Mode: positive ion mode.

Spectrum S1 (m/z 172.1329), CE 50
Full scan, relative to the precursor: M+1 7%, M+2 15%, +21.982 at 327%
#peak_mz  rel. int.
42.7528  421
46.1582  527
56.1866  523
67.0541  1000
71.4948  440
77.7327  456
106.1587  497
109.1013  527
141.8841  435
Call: Ion formula C9H18NO2+; adduct and structure open. Much of the strong signal is not assigned to this ion. Observed at 14.8 min.

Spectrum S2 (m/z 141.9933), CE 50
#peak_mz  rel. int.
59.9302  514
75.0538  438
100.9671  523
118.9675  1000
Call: Reads as inorganic or metal-containing ion. This scan alone may not settle the call. The spectrum may be mixed. Observed at 14.8 min.

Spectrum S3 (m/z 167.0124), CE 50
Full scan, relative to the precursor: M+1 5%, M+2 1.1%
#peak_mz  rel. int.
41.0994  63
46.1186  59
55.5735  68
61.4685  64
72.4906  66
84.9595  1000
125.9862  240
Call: Reads as calcium adduct ion (CaC5H7N2O2+). This scan alone may not settle the call. Observed at 14.8 min.

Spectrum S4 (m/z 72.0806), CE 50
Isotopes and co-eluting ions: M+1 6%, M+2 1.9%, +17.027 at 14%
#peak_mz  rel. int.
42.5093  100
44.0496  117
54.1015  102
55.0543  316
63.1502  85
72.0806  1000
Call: Likely formula C4H9N ([M+H]+, ion C4H10N+). Observed at 14.8 min.
Structure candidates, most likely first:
- Pyrrolidine, C1CCNC1 as [M+H]+ (0.22)
- 1-aminobutan-2-ol, CCC(O)CN as [M+H-H2O]+ (0.03)
- not listed (0.75)
Peak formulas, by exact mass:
- 44.0496 = C2H6N+ loss of C2H4
- 55.0543 = C4H7+ loss of NH3
- 72.0806 = precursor

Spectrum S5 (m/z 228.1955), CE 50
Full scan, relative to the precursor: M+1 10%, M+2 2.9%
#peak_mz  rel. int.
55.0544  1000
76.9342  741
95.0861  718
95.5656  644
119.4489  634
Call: Ion formula C13H26NO2+; adduct and structure open. Much of the strong signal is not assigned to this ion. Observed at 14.9 min.

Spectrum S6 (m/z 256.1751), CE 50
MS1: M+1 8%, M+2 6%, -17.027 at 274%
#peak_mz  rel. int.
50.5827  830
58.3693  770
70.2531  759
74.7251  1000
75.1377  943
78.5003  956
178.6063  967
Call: Ion formula C10H26NO6+; adduct and structure open. Another ion of the same compound would help confirm this. Much of the strong signal is not assigned to this ion. Observed at 14.9 min.

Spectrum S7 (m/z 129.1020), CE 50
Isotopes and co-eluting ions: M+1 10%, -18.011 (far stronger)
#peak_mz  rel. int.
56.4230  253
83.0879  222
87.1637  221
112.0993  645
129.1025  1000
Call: Ion formula C6H13N2O+; adduct and structure open. This scan alone may not settle the call. Observed at 14.8 min.

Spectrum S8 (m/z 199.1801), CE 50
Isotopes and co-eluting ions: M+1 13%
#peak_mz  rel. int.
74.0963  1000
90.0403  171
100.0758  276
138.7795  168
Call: Likely formula C11H22N2O ([M+H]+, ion C11H23N2O+). Observed at 14.8 min.
Structure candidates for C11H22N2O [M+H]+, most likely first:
- 3-cyclohexyl-1,1-diethylurea, CCN(CC)C(=O)NC1CCCCC1 (0.27)
- not listed (0.73)
Peak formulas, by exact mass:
- 74.0963 = C4H12N+ loss of C7H11NO
- 100.0758 = C5H10NO+ loss of C6H13N

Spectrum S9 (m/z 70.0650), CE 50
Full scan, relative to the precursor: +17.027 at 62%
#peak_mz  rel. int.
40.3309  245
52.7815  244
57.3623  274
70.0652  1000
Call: Ion formula C4H8N+; adduct and structure open. May be an in-source fragment. Observed at 14.9 min.

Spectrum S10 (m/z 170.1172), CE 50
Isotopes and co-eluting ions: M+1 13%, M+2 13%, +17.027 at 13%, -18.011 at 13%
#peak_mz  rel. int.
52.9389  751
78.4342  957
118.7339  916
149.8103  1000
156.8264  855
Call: Ion formula probably C9H16NO2+. Much of the strong signal is not assigned to this ion. Observed at 14.8 min.

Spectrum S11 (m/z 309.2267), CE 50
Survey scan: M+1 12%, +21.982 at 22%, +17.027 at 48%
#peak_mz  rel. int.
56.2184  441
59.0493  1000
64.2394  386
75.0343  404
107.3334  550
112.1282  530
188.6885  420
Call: Ion formula probably C15H33O6+. Much of the strong signal is not assigned to this ion. Observed at 14.9 min.

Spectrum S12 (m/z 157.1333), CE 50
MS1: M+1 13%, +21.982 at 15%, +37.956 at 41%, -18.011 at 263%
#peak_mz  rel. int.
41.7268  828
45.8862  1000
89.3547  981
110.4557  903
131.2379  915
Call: Ion formula probably C8H17N2O+. This scan alone may not settle the call. Much of the strong signal is not assigned to this ion. Observed at 14.8 min.

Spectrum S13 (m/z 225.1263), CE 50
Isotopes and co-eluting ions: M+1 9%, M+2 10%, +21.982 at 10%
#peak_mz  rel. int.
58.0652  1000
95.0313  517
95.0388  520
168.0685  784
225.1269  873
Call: Ion formula probably C8H21N2O3S+. Observed at 14.8 min.
Peak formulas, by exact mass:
- 58.0652 = C3H8N+ loss of C5H13NO3S
- 168.0685 = C5H14NO3S+ loss of C3H7N
- 225.1269 = precursor

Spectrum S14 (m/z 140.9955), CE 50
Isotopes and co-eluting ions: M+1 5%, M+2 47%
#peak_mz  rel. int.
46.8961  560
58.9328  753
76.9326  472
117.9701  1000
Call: Reads as inorganic or metal-containing ion. This scan alone may not settle the call. Observed at 14.9 min.

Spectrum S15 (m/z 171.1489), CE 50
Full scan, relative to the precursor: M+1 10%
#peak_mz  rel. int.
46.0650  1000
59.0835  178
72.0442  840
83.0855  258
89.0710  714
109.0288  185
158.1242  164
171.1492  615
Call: [M+H]+ of C9H18N2O, probably 3-Cyclohexyl-1,1-dimethylurea, CN(C)C(=O)NC1CCCCC1. Observed at 14.9 min.
Structure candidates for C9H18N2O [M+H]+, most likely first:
- 3-Cyclohexyl-1,1-dimethylurea, CN(C)C(=O)NC1CCCCC1 (0.90)
- not listed (0.10)
Peak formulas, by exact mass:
- 46.0650 = C2H8N+ loss of C7H11NO
- 72.0442 = C3H6NO+ loss of C6H13N
- 83.0855 = C6H11+ (*C1CCCCC1)
- 89.0710 = C3H9N2O+ loss of C6H10
- 171.1492 = precursor

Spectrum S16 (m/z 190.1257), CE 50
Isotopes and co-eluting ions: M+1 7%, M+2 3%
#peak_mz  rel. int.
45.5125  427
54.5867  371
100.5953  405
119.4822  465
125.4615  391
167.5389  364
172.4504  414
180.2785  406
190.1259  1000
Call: Ion formula C9H20NOS+; adduct and structure open. This scan alone may not settle the call. Much of the strong signal is not assigned to this ion. Observed at 14.8 min.

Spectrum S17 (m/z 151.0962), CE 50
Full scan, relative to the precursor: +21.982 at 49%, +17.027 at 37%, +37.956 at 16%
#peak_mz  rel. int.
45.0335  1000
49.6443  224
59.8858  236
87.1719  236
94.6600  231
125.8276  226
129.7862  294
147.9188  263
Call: Likely formula C6H14O4 ([M+H]+, ion C6H15O4+). Much of the strong signal is not assigned to this ion. Observed at 14.8 min.

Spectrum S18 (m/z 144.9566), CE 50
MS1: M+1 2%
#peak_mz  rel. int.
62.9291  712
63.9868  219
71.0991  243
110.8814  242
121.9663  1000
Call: Reads as inorganic or metal-containing ion. Observed at 14.9 min.

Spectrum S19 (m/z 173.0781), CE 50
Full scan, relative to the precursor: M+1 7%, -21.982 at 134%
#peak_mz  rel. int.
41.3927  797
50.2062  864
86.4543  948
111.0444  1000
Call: Ion formula C6H14NaO4+; adduct and structure open. Another ion of the same compound would help confirm this. Much of the strong signal is not assigned to this ion. Observed at 14.9 min.

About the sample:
Instrument: Thermo Orbitrap Exploris 240
Run type: blank
Data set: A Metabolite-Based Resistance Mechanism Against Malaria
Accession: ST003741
